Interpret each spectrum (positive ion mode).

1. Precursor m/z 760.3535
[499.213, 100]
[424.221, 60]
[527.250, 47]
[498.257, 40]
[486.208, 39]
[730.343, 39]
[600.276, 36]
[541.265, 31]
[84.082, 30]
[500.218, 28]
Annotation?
Neutral losses: CH2O to 730.343. Fragments with one fitting formula: 84.082 C5H10N+. Possible markers: 84.082 (lysine or pipecolate immonium). No confident formula. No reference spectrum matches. RT 5.9 min.

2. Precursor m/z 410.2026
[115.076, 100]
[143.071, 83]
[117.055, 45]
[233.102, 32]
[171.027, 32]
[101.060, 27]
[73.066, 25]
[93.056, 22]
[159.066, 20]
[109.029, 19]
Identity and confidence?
Candidate ion formulas, none certain: C17H32NO10+ (score 0.73, explains 90%). Under C17H32NO10+: peaks explained: 233.102 C10H17O6+, 159.066 C7H11O4+, 117.055 C5H9O3+, 115.076 C6H11O2+, 109.029 C6H5O2+, 101.060 C5H9O2+, 93.056 C3H9O3+, 73.066 C4H9O+. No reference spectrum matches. RT 5.9 min.

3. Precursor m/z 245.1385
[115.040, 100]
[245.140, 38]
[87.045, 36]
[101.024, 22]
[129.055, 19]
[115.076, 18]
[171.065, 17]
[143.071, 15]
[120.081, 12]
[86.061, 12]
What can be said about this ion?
Fragments with one fitting formula: 129.055 C6H9O3+, 120.081 C8H10N+, 115.040 C5H7O3+, 101.024 C4H5O3+, 87.045 C4H7O2+, 86.061 C4H8NO+. No confident formula. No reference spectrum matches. RT 6.0 min.

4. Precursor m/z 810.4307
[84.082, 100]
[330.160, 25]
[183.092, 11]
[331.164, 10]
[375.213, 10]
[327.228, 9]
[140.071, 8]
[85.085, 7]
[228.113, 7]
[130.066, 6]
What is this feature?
Fragments with one fitting formula: 130.066 C9H8N+, 84.082 C5H10N+. Possible markers: 84.082 (lysine or pipecolate immonium). No confident formula. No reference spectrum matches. RT 6.0 min.

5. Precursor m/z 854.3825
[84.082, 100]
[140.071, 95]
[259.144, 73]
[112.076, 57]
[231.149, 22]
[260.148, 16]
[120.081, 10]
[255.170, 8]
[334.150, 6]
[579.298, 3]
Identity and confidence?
Fragments with one fitting formula: 120.081 C8H10N+, 112.076 C6H10NO+, 84.082 C5H10N+. Possible markers: 84.082 (lysine or pipecolate immonium). No confident formula. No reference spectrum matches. RT 6.0 min.

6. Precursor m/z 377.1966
[209.118, 100] <C12H17O3+>
[135.081, 72] <C9H11O+>
[143.071, 23]
[210.121, 14]
[333.054, 13]
[115.076, 12] <C6H11O2+>
[117.055, 11] <C5H9O3+>
[73.066, 10] <C4H9O+>
[101.061, 8] <C5H9O2+>
[136.084, 7]
What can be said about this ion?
Tentatively Bisphenol A bis(2,3-dihydroxypropyl) ether, CC(C)(c1ccc(OCC(O)CO)cc1)c1ccc(OCC(O)CO)cc1 (C21H28O6, [M+H]+). Confidence 0.51. RT 6.0 min.
Ranked candidates for C21H28O6 [M+H]+: Bisphenol A bis(2,3-dihydroxypropyl) ether, CC(C)(c1ccc(OCC(O)CO)cc1)c1ccc(OCC(O)CO)cc1: 0.51; something else: 0.49

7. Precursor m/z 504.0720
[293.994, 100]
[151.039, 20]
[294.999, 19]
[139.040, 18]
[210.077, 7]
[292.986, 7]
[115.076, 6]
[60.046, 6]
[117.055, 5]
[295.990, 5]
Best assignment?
Fragments with one fitting formula: 117.055 C5H9O3+, 115.076 C6H11O2+. No confident formula. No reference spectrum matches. RT 6.0 min.

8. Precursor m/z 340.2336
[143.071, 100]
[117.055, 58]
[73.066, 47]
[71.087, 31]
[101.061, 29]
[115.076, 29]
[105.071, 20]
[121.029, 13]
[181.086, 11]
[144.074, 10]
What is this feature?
Fragments with one fitting formula: 117.055 C5H9O3+, 115.076 C6H11O2+, 105.071 C8H9+, 101.061 C5H9O2+, 73.066 C4H9O+, 71.087 C5H11+. Candidate ion formulas, none certain: C15H34NO7+ (score 0.20, explains 78%). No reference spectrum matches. RT 6.0 min.

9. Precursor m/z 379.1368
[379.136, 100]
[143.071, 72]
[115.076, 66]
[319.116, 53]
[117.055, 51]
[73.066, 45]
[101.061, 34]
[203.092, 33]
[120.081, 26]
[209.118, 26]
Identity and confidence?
Neutral losses: C2H4O2 to 319.116. Fragments with one fitting formula: 120.081 C8H10N+, 117.055 C5H9O3+, 101.061 C5H9O2+, 73.066 C4H9O+. Possible markers: 120.081 (phenylalanine immonium). Candidate ion formulas, none certain: C17H24NaO8+ (score 0.09, explains 95%). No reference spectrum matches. RT 6.1 min.

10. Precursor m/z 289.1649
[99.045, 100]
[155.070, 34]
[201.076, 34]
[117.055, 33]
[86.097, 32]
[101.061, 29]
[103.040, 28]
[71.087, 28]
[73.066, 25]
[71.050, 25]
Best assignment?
Fragments with one fitting formula: 117.055 C5H9O3+, 103.040 C4H7O3+, 101.061 C5H9O2+, 99.045 C5H7O2+, 86.097 C5H12N+, 73.066 C4H9O+, 71.087 C5H11+, 71.050 C4H7O+. Possible markers: 86.097 (leucine or isoleucine immonium). No confident formula. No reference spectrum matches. RT 6.1 min.

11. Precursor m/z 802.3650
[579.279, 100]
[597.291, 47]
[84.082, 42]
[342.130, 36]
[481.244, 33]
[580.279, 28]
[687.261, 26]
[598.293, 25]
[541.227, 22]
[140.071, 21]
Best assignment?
Fragments with one fitting formula: 84.082 C5H10N+. Possible markers: 84.082 (lysine or pipecolate immonium). No confident formula. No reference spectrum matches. RT 6.1 min.

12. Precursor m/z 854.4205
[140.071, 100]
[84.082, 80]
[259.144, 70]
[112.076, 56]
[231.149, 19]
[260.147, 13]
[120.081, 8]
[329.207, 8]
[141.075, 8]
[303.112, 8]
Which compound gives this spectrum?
Fragments with one fitting formula: 120.081 C8H10N+, 112.076 C6H10NO+, 84.082 C5H10N+. Possible markers: 84.082 (lysine or pipecolate immonium). No confident formula. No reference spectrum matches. RT 6.2 min.

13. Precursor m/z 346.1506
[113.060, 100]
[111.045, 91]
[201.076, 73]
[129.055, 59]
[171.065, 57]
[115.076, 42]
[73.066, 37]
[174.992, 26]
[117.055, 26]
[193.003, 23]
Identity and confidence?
Fragments with one fitting formula: 129.055 C6H9O3+, 117.055 C5H9O3+, 115.076 C6H11O2+, 113.060 C6H9O2+, 111.045 C6H7O2+, 73.066 C4H9O+. No confident formula. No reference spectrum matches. RT 6.2 min.

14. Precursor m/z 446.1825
[117.055, 100] <C5H9O3+>
[115.076, 92] <C6H11O2+>
[107.050, 76] <C7H7O+>
[69.071, 64] <C5H9+>
[205.102, 54] <C16H13+>
[428.171, 53] <C23H26NO7+ (loss of H2O)>
[101.061, 51] <C5H9O2+>
[143.107, 51] <C8H15O2+>
[73.066, 51] <C4H9O+>
[143.071, 46]
What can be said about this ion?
Best ion formula, uncertain: C23H28NO8+. A better scan would help confirm this. Confidence 0.77. RT 6.2 min.

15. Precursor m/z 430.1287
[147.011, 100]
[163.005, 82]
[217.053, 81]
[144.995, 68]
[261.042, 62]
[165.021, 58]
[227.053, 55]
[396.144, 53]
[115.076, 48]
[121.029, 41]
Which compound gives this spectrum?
Neutral losses: H2S to 396.144. Fragments with one fitting formula: 115.076 C6H11O2+. No confident formula. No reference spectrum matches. RT 6.3 min.

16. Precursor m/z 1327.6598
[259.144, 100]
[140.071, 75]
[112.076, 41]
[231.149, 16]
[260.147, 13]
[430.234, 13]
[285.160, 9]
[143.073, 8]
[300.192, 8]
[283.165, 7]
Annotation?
Fragments with one fitting formula: 112.076 C6H10NO+. No confident formula. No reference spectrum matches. RT 6.3 min.

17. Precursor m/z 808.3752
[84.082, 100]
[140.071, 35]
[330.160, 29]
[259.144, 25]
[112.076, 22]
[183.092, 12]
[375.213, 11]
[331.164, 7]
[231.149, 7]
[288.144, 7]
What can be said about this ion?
Fragments with one fitting formula: 112.076 C6H10NO+, 84.082 C5H10N+. Possible markers: 84.082 (lysine or pipecolate immonium). No confident formula. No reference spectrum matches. RT 6.3 min.

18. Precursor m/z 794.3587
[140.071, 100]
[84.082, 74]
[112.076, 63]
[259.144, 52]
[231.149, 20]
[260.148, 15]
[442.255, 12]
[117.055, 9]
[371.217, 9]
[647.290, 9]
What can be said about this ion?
Fragments with one fitting formula: 117.055 C5H9O3+, 112.076 C6H10NO+, 84.082 C5H10N+. Possible markers: 84.082 (lysine or pipecolate immonium). No confident formula. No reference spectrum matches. RT 6.3 min.

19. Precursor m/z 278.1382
[175.112, 100] <C12H15O+>
[76.040, 33] <C2H6NO2+>
[222.076, 14] <C11H12NO4+ (loss of C4H8)>
[176.115, 14]
[143.071, 12]
[245.138, 10]
[129.055, 10] <C6H9O3+>
[115.076, 10] <C6H11O2+>
[73.066, 9] <C4H9O+>
[191.023, 8]
What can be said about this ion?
[M+H]+ of C15H19NO4; a weak lead is N-[(2,2-dimethyl-3,4-dihydro-2H-chromen-6-yl)acetyl]glycine, CC1(C)CCc2cc(CC(=O)NCC(=O)O)ccc2O1 or something close to it. Confidence 0.51. RT 6.3 min.
Ranked candidates for C15H19NO4 [M+H]+: N-[(2,2-dimethyl-3,4-dihydro-2H-chromen-6-yl)acetyl]glycine, CC1(C)CCc2cc(CC(=O)NCC(=O)O)ccc2O1: 0.42; CC(C)=CCc1cc(CC(=O)NCC(=O)O)ccc1O (in silico): 0.06; something else: 0.52

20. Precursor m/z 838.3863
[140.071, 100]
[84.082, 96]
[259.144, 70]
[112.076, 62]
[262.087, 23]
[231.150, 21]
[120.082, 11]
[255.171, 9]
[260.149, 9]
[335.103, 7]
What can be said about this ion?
Fragments with one fitting formula: 120.082 C8H10N+, 84.082 C5H10N+. Possible markers: 84.082 (lysine or pipecolate immonium). No confident formula. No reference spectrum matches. RT 6.3 min.

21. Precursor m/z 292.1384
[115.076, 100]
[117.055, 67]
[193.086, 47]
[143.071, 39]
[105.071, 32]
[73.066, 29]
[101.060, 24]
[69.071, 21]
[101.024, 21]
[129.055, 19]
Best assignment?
Candidate ion formulas, none certain: C12H22NO7+ (score 0.89, explains 97%). Under C12H22NO7+: fragment formulas: 193.086 C11H13O3+, 129.055 C6H9O3+, 117.055 C5H9O3+, 115.076 C6H11O2+, 105.071 C8H9+, 101.060 C5H9O2+, 101.024 C4H5O3+, 73.066 C4H9O+, 69.071 C5H9+. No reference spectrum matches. RT 6.3 min.

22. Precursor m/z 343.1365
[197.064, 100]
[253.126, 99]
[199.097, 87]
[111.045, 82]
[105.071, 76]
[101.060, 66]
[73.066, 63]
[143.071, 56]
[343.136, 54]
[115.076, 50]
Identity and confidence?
Fragments with one fitting formula: 111.045 C6H7O2+, 105.071 C8H9+, 101.060 C5H9O2+, 73.066 C4H9O+. No confident formula. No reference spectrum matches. RT 6.3 min.

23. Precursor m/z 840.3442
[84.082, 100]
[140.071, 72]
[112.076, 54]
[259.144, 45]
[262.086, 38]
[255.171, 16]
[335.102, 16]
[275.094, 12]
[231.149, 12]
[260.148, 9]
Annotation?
Fragments with one fitting formula: 112.076 C6H10NO+, 84.082 C5H10N+. Possible markers: 84.082 (lysine or pipecolate immonium). No confident formula. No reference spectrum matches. RT 6.3 min.

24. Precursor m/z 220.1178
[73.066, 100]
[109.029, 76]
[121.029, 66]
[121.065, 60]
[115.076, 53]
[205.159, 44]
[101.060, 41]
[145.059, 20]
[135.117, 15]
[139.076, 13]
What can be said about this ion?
Fragments with one fitting formula: 135.117 C10H15+, 101.060 C5H9O2+, 73.066 C4H9O+. No confident formula. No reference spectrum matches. RT 6.3 min.

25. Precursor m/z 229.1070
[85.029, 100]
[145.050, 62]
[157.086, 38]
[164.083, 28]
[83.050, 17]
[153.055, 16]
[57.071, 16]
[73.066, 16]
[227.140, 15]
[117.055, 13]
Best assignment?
Neutral losses: C6H10O4 to 83.050. Fragments with one fitting formula: 117.055 C5H9O3+, 85.029 C4H5O2+, 83.050 C5H7O+, 73.066 C4H9O+, 57.071 C4H9+. No confident formula. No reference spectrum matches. RT 6.3 min.

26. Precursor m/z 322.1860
[121.029, 100] <C7H5O2+>
[143.071, 25]
[115.076, 17] <C6H11O2+>
[145.086, 11] <C7H13O3+>
[105.071, 7] <C8H9+>
[73.066, 7] <C4H9O+>
[117.055, 6] <C5H9O3+>
[122.032, 6]
[101.060, 5] <C5H9O2+>
[129.055, 4]
Which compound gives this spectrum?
Likely formula C14H24O7 ([M+NH4]+, ion C14H28NO7+). Confidence 0.72. RT 6.4 min.

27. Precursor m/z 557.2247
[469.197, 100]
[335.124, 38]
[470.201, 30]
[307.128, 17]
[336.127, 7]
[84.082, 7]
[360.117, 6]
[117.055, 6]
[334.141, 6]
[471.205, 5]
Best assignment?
Fragments with one fitting formula: 117.055 C5H9O3+, 84.082 C5H10N+. Candidate ion formulas, none certain: C28H37N4O4S2+ (score 0.16, explains 100%). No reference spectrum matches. RT 6.4 min.

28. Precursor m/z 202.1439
[114.128, 100] <C7H16N+ (loss of C3H4O3)>
[160.133, 26] <C8H18NO2+ (loss of C2H2O)>
[156.138, 19] <C9H18NO+ (loss of CH2O2)>
[101.024, 11] <C4H5O3+>
[129.055, 10] <C6H9O3+ (loss of C4H11N)>
[115.131, 9]
[57.071, 8] <C4H9+ (*CCCC)>
[85.066, 6] <C5H9O+>
[73.066, 5] <C4H9O+>
[128.107, 4]
What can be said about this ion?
Likely N-Acetylaminooctanoic acid, CCCCCCC(NC(C)=O)C(=O)O (C10H19NO3, [M+H]+). Confidence 0.71. RT 6.4 min.
Ranked candidates for C10H19NO3 [M+H]+: N-Acetylaminooctanoic acid, CCCCCCC(NC(C)=O)C(=O)O: 0.71; something else: 0.29

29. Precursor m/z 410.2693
[115.076, 100] <C6H11O2+>
[335.237, 72] <C24H31O+ (loss of C2H5NO2)>
[143.071, 68]
[317.227, 58] <C24H29+ (loss of C2H7NO3)>
[186.222, 51] <C12H28N+>
[101.061, 50] <C5H9O2+>
[117.055, 46] <C5H9O3+>
[121.065, 40] <C8H9O+>
[73.066, 38] <C4H9O+>
[380.149, 35]
What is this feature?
Best ion formula, uncertain: C26H36NO3+. This ion alone may not settle the call. Confidence 0.80. RT 6.4 min.

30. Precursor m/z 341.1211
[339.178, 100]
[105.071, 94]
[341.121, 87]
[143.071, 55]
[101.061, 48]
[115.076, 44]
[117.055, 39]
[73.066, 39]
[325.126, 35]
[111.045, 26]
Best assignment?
Fragments with one fitting formula: 117.055 C5H9O3+, 115.076 C6H11O2+, 111.045 C6H7O2+, 105.071 C8H9+, 101.061 C5H9O2+, 73.066 C4H9O+. No confident formula. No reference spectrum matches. RT 6.4 min.

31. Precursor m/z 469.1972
[201.103, 100] <C12H13N2O+>
[144.081, 61] <C10H10N+>
[307.145, 52] <C19H19N2O2+>
[248.107, 45] <C17H14NO+>
[203.118, 37] <C12H15N2O+>
[117.055, 36] <C5H9O3+>
[107.050, 20] <C7H7O+>
[227.084, 19] <C13H11N2O2+>
[115.076, 18] <C6H11O2+>
[202.106, 16]
Best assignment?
Likely formula C25H28N2O7 ([M+H]+, ion C25H29N2O7+). Confidence 0.74. RT 6.4 min.

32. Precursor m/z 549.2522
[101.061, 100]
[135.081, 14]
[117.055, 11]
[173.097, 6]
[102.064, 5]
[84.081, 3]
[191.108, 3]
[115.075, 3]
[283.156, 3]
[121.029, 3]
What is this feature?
Fragments with one fitting formula: 135.081 C9H11O+, 117.055 C5H9O3+, 101.061 C5H9O2+. Candidate ion formulas, none certain: C20H41N2O15+ (score 0.13, explains 94%). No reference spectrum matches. RT 6.5 min.

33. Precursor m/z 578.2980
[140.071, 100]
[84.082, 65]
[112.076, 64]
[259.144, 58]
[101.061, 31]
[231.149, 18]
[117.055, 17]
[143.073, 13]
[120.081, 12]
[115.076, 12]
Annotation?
Fragments with one fitting formula: 120.081 C8H10N+, 117.055 C5H9O3+, 112.076 C6H10NO+, 101.061 C5H9O2+, 84.082 C5H10N+. Possible markers: 84.082 (lysine or pipecolate immonium). No confident formula. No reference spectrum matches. RT 6.5 min.

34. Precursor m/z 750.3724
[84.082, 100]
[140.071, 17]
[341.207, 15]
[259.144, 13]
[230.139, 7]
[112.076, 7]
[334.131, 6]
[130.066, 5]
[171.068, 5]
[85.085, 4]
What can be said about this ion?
Fragments with one fitting formula: 130.066 C9H8N+, 112.076 C6H10NO+, 84.082 C5H10N+. Possible markers: 84.082 (lysine or pipecolate immonium). No confident formula. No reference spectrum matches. RT 6.5 min.

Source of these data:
Species: Fusarium fujikuroi
MS platform: Q Exactive
Material: culture extract
Medium: high-nitrogen ICI medium (60 mM NH4NO3)
Treatment: unconditioned medium control
Project: Fusarium
MassIVE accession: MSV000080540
